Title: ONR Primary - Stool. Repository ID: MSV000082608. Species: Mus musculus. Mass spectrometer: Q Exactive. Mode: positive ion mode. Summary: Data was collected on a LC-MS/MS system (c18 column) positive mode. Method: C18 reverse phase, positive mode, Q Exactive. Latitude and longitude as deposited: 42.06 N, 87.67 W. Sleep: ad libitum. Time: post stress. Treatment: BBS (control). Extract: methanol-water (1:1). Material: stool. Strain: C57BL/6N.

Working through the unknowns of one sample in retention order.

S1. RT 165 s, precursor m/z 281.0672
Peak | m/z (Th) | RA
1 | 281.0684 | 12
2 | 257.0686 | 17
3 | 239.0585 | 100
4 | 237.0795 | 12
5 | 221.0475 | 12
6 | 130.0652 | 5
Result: Mass differences fit C2H4O2 to 221.0475. Small ions: 130.0652 C9H8N+. Formula candidates: C13H14ClN2O3+ (score 0.24, explains 74%).

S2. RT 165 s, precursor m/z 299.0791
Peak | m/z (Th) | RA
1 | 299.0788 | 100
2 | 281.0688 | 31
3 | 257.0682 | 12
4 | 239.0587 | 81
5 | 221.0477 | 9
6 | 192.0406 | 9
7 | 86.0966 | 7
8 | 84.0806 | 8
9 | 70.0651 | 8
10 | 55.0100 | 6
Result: Reads as metal adduct ion. Estimated probability 0.52.

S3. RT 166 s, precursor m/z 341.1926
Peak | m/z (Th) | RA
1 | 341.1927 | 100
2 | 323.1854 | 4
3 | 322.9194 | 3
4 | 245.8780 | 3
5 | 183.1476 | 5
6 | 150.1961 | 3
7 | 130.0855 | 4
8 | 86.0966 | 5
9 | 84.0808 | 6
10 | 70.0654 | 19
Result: Small ions: 86.0966 C5H12N+, 84.0808 C5H10N+, 70.0654 C4H8N+. Possible markers: 86.0966 (leucine or isoleucine immonium), 84.0808 (lysine or pipecolate immonium), 70.0654 (proline immonium).

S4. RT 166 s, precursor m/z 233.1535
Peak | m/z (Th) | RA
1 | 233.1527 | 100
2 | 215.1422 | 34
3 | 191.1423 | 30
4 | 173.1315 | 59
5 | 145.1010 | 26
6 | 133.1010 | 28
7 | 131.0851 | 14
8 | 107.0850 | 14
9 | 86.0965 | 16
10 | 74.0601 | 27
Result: Mass differences fit H2O to 215.1422, C2H2O to 191.1423. Small ions: 173.1315 C13H17+, 145.1010 C11H13+, 133.1010 C10H13+, 131.0851 C10H11+, 107.0850 C8H11+, 86.0965 C5H12N+. Possible markers: 86.0965 (leucine or isoleucine immonium).

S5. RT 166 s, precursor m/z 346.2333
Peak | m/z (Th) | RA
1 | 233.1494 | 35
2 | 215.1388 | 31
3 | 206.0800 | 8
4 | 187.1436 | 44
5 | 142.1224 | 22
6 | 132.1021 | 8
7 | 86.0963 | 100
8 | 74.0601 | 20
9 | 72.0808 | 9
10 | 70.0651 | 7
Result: Tentatively Thr-Leu-Ile, CCC(C)C(NC(=O)C(CC(C)C)NC(=O)C(N)C(C)O)C(=O)O or a related isomer (C16H31N3O5, [M+H]+). Estimated probability 0.52.
Fragment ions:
  70.0651 = C4H8N+
  72.0808 = C4H10N+
  74.0601 = C3H8NO+
  86.0963 = C5H12N+
  132.1021 = C6H14NO2+
  142.1224 = C8H16NO+
  187.1436 = C9H19N2O2+
  215.1388 = C10H19N2O3+
  233.1494 = C10H21N2O4+
Chance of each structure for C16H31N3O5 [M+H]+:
  Thr-Ile-Ile, CCC(C)C(NC(=O)C(NC(=O)C(N)C(C)O)C(C)CC)C(=O)O 0.13
  Thr-Ile-Leu, CCC(C)C(NC(=O)C(N)C(C)O)C(=O)NC(CC(C)C)C(=O)O 0.07
  Thr-Leu-Ile, CCC(C)C(NC(=O)C(CC(C)C)NC(=O)C(N)C(C)O)C(=O)O 0.05
  not listed 0.75

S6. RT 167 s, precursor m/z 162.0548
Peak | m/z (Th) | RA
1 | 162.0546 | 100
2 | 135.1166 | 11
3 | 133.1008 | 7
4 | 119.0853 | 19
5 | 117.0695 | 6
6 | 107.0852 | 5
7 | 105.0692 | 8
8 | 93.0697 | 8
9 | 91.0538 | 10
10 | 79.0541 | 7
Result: Ion formula probably C9H8NO2+.

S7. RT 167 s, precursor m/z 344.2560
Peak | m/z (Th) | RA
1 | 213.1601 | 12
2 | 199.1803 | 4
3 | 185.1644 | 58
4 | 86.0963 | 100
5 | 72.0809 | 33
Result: Small ions: 86.0963 C5H12N+, 72.0809 C4H10N+. Possible markers: 86.0963 (leucine or isoleucine immonium).

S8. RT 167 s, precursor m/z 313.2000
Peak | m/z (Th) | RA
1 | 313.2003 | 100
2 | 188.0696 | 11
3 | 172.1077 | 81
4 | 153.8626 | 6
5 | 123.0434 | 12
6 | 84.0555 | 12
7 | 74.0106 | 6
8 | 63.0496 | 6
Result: Ion formula probably C17H29O5+. This ion alone may not settle the call.
